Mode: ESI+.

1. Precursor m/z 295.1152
81.0704 9 C6H9+
93.0704 8 C7H9+
95.0493 10 C6H7O+
95.0856 11 C7H11+
97.0647 8 C6H9O+
110.0601 6
111.0052 8 C3H4NaO3+
112.0762 7
121.1016 10 C9H13+
123.0808 10 C8H11O+
125.0717 9
127.0387 9 C6H7O3+
137.0704 9
179.0683 8 C8H12NaO3+
207.0994 94 C10H16NaO3+
237.1103 139 C11H18NaO4+
249.1099 32 C12H18NaO4+
249.1585 10
250.1639 28
272.2468 8
277.1054 16 C13H18NaO5+
291.1365 7
295.1154 999 precursor
ID: Best ion formula, uncertain: C13H20NaO6+. This scan alone may not settle the call. Estimated probability 0.75. Retention time: 505 s.

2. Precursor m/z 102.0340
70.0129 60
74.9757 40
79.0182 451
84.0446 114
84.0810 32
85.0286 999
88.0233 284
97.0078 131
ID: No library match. Formula: undetermined. Retention time: 514 s.

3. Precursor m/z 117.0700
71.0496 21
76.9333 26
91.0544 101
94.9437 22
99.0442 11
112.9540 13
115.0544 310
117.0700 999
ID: Ion formula C9H9+; adduct and structure open. Retention time: 535 s.

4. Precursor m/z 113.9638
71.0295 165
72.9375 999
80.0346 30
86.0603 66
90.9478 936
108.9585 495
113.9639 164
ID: Probably not a sample metabolite as such: iron adduct ion, FeC2H4NO+. Estimated probability 0.97. Retention time: 561 s.

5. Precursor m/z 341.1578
97.0649 52 C6H9O+
123.0416 12 C5H8NaO2+
139.0370 54 C5H8NaO3+
181.0833 10
183.0636 15 C7H12NaO4+
197.0786 291 C8H14NaO4+
209.0795 33 C9H14NaO4+
235.1312 57 C12H20NaO3+
237.1103 11
253.1412 180 C12H22NaO4+
295.1501 14
305.1354 13
323.1462 58 C15H24NaO6+
341.1579 999 precursor
ID: Best ion formula, uncertain: C15H26NaO7+. Estimated probability 0.72. Retention time: 518 s.

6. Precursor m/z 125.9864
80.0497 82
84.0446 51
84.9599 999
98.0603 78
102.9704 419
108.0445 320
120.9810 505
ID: Probably not a sample metabolite as such: calcium adduct ion, CaC3H4NO2+. Estimated probability 0.65. Retention time: 530 s.

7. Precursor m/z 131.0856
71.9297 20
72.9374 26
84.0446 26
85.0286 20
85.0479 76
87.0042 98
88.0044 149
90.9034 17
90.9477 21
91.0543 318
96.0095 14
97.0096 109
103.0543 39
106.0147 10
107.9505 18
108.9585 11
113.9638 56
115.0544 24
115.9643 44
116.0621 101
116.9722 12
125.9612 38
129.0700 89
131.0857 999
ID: Best ion formula, uncertain: C10H11+. Retention time: 564 s.

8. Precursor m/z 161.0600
91.0544 50 C7H7+
105.0701 79 C8H9+
115.0544 626 C9H7+
117.0700 361 C9H9+
133.0650 144 C9H9O+
133.1014 46
143.0494 999 C10H7O+
161.0600 555 precursor
ID: Likely formula C10H8O2 ([M+H]+, ion C10H9O2+). Estimated probability 0.88. Retention time: 558 s.

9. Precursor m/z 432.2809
87.0442 65 C4H7O2+
89.0599 999 C4H9O2+
96.9951 40
107.0704 36
109.0399 39
125.0711 74
133.0861 601 C6H13O3+
137.0712 367
177.1124 208 C8H17O4+
182.1291 127
221.1387 34
249.1600 42
387.1964 34
415.2548 169 C18H39O10+
ID: [M+NH4]+ of C18H38O10, probably Nonaethylene glycol, OCCOCCOCCOCCOCCOCCOCCOCCOCCO. Likely class: Organooxygen compounds. Estimated probability 0.85. Retention time: 490 s.
Ranked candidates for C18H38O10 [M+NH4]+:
  Nonaethylene glycol, OCCOCCOCCOCCOCCOCCOCCOCCOCCO: 0.85
  something else: 0.15

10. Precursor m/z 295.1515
79.0545 17 C6H7+
81.0701 52 C6H9+
89.0597 16 C4H9O2+
91.0542 20 C7H7+
95.0856 55 C7H11+
97.0651 47 C6H9O+
99.0443 25 C5H7O2+
105.0701 18 C8H9+
107.0853 19 C8H11+
109.0646 17 C7H9O+
109.1017 18 C8H13+
119.0858 22 C9H11+
121.1011 48 C9H13+
123.0418 400 C5H8NaO2+
123.0811 28 C8H11O+
137.0581 54 C6H10NaO2+
137.0962 28 C9H13O+
155.1067 97 C9H15O2+
177.0909 18 C11H13O2+
179.0683 21 C8H12NaO3+
181.0838 256 C8H14NaO3+
195.0999 25 C9H16NaO3+
207.0993 99 C10H16NaO3+
235.1312 306 C12H20NaO3+
237.1104 160 C11H18NaO4+
272.1648 17
277.2168 28
295.1517 999 precursor
ID: Likely formula C14H24O5 ([M+Na]+, ion C14H24NaO5+). Estimated probability 0.72. Retention time: 560 s.

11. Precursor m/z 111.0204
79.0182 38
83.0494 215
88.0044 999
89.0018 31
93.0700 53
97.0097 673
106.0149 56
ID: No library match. Formula: undetermined. Retention time: 536 s.

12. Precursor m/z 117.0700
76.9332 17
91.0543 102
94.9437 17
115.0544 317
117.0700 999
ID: Ion formula C9H9+; adduct and structure open. Retention time: 565 s.

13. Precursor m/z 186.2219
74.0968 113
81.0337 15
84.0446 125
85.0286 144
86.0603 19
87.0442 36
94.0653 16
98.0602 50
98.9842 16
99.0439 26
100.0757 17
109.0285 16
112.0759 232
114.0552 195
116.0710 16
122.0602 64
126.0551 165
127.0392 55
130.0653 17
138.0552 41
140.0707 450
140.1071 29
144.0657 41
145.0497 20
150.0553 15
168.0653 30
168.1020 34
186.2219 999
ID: Best ion formula, uncertain: C12H28N+. Retention time: 525 s.

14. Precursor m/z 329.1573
80.0236 60
81.0701 28 C6H9+
83.0109 23 C2H4NaO2+
84.0810 15
86.0966 20
95.0471 58 C4H8NaO+
95.0857 21 C7H11+
105.0256 17
123.0419 234 C5H8NaO2+
125.0213 58 C4H6NaO3+
137.0574 246 C6H10NaO2+
138.0653 66
148.8850 15
165.0524 35 C7H10NaO3+
181.0839 105 C8H14NaO3+
183.0632 259 C7H12NaO4+
190.1243 16
195.0976 15
197.0786 126 C8H14NaO4+
255.1207 462 C11H20NaO5+
329.1575 999 precursor
ID: Likely formula C14H26O7 ([M+Na]+, ion C14H26NaO7+). Estimated probability 0.82. Retention time: 540 s.

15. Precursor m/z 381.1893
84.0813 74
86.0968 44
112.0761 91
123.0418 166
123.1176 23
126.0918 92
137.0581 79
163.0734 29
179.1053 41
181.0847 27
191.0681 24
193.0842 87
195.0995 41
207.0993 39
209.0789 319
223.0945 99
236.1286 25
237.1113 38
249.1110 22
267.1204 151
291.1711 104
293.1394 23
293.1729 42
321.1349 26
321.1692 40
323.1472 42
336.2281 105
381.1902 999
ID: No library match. Formula: undetermined. Precursor loses C2H4O2 to 321.1692. Low-mass fragments fit 126.0918 C7H12NO+, 112.0761 C6H10NO+, 86.0968 C5H12N+, 84.0813 C5H10N+. Often a marker: 84.0813 (lysine or pipecolate immonium); isomers are possible. Retention time: 562 s.

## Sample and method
Mass spectrometer: Q Exactive
Run type: blank
Method: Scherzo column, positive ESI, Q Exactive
Title: Tomato Endophyte Positive Mode
Repository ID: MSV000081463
